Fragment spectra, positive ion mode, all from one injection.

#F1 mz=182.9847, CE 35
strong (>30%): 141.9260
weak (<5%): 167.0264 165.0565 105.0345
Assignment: Reads as inorganic or metal-containing ion. (p = 0.65). Retention time: 14.7 min.

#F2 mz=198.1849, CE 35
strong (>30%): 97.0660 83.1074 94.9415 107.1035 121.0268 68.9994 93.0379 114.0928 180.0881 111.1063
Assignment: Best ion formula, uncertain: C12H24NO+. Some main peaks are unassigned, so the spectrum may be mixed. Retention time: 15.1 min.

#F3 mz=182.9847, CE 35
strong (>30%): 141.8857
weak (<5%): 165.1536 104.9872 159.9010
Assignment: Reads as inorganic or metal-containing ion. (p = 0.65). Retention time: 15.6 min.

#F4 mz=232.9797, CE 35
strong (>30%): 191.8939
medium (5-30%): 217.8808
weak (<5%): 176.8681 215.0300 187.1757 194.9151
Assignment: Reads as inorganic or metal-containing ion. This scan alone may not settle the call. (p = 0.78). Retention time: 15.6 min.

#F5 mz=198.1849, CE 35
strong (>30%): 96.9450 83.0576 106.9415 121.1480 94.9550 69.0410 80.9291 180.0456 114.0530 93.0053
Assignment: Best ion formula, uncertain: C12H24NO+. Some main peaks are unassigned, so the spectrum may be mixed. Retention time: 15.9 min.

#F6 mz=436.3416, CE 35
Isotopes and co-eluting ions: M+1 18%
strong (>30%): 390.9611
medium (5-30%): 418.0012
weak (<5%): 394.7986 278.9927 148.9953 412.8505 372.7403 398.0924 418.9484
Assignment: Best ion formula, uncertain: C26H46NO4+. Some main peaks are unassigned, so the spectrum may be mixed. Retention time: 16.2 min.

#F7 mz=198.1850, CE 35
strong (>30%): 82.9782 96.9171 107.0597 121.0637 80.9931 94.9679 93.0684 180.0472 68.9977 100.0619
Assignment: Best ion formula, uncertain: C12H24NO+. Some main peaks are unassigned, so the spectrum may be mixed. Retention time: 16.4 min.

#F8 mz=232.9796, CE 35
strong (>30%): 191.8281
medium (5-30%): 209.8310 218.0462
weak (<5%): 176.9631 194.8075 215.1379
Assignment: Reads as inorganic or metal-containing ion. (p = 0.80) The spectrum may be mixed. Retention time: 16.4 min.

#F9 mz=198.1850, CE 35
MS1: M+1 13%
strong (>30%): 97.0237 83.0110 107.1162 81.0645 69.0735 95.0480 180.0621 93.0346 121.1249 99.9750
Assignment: Best ion formula, uncertain: C12H24NO+. Some main peaks are unassigned, so the spectrum may be mixed. Retention time: 16.9 min.

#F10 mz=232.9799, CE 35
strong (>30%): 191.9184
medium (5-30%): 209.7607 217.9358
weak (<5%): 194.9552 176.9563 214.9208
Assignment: Reads as inorganic or metal-containing ion. This scan alone may not settle the call. (p = 0.78). Retention time: 16.9 min.

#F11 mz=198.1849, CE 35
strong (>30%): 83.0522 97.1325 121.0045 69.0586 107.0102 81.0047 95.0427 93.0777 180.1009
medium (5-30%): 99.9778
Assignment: Best ion formula, uncertain: C12H24NO+. Some main peaks are unassigned, so the spectrum may be mixed. The spectrum may be mixed. Retention time: 17.3 min.

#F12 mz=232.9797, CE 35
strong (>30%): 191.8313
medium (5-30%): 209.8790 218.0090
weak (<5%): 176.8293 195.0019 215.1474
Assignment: Reads as inorganic or metal-containing ion. This scan alone may not settle the call. (p = 0.78). Retention time: 17.3 min.

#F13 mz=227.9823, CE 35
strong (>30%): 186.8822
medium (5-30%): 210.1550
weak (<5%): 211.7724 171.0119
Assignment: Reads as inorganic or metal-containing ion. (p = 0.65). Retention time: 17.7 min.

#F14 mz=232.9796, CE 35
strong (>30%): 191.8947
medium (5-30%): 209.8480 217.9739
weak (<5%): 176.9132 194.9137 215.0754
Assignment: Reads as inorganic or metal-containing ion. (p = 0.65). Retention time: 17.8 min.

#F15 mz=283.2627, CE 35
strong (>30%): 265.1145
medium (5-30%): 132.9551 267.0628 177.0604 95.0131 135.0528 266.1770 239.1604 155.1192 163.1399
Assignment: Unknown. Retention time: 18.4 min.

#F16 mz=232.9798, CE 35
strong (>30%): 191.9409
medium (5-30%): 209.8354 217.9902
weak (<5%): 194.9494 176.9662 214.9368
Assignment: Reads as inorganic or metal-containing ion. (p = 0.80) The spectrum may be mixed. Retention time: 18.7 min.

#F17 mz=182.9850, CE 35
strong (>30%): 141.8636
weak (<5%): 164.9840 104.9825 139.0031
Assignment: Reads as inorganic or metal-containing ion. (p = 0.65) The spectrum may be mixed. Retention time: 18.8 min.

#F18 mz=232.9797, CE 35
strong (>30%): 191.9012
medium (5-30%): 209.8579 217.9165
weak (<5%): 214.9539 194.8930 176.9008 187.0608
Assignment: Reads as inorganic or metal-containing ion. This scan alone may not settle the call. (p = 0.78). Retention time: 19.1 min.

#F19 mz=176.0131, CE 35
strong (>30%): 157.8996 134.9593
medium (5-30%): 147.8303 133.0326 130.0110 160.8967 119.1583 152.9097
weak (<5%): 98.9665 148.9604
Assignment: Reads as inorganic or metal-containing ion. (p = 0.65). Retention time: 19.3 min.

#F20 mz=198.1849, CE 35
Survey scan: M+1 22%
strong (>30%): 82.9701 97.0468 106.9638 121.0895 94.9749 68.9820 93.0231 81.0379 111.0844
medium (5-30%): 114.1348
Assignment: Best ion formula, uncertain: C12H24NO+. Some main peaks are unassigned, so the spectrum may be mixed. Retention time: 19.5 min.

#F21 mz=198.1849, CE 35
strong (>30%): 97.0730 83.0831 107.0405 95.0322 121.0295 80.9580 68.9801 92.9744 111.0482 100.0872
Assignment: Best ion formula, uncertain: C12H24NO+. Some main peaks are unassigned, so the spectrum may be mixed. Retention time: 19.9 min.

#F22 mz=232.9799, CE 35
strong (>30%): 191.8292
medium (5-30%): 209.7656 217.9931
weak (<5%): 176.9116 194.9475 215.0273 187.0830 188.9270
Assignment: Reads as inorganic or metal-containing ion. (p = 0.80). Retention time: 20.0 min.

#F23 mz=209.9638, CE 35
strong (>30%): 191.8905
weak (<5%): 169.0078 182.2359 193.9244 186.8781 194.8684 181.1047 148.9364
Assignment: Reads as inorganic or metal-containing ion. (p = 0.65). Retention time: 20.1 min.

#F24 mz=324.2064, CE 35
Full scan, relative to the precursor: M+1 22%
strong (>30%): 268.1700 [C18H22NO+ (C2H4N2 lost)]
weak (<5%): 212.0483
Assignment: Best ion formula, uncertain: C20H26N3O+. This scan alone may not settle the call. (p = 0.88). Retention time: 20.3 min.

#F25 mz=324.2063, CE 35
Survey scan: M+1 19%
strong (>30%): 268.1688 [C18H22NO+ (C2H4N2 lost)]
weak (<5%): 212.1240
Assignment: Best ion formula, uncertain: C20H26N3O+. This scan alone may not settle the call. (p = 0.88). Retention time: 20.4 min.

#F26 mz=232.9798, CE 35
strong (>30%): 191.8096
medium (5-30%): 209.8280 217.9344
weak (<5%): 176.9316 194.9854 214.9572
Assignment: Reads as inorganic or metal-containing ion. (p = 0.80). Retention time: 20.5 min.

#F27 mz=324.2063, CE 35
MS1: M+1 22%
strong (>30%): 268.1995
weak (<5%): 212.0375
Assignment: Best ion formula, uncertain: C20H26N3O+. This scan alone may not settle the call. Some main peaks are unassigned, so the spectrum may be mixed. Retention time: 20.7 min.

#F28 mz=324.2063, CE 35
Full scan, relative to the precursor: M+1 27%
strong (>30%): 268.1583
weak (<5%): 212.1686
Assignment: Best ion formula, uncertain: C20H26N3O+. This scan alone may not settle the call. Retention time: 20.8 min.

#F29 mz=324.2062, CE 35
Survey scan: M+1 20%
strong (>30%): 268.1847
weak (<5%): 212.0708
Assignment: Best ion formula, uncertain: C20H26N3O+. This scan alone may not settle the call. Retention time: 20.8 min.

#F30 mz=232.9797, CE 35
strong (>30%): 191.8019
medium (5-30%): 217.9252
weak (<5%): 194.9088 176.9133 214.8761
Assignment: Reads as inorganic or metal-containing ion. This scan alone may not settle the call. (p = 0.78). Retention time: 20.8 min.

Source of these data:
MS platform: LTQ-FT (Thermo Fisher Scientific)
This injection: blank or medium control
Data set: LC-MS analysis of parsley
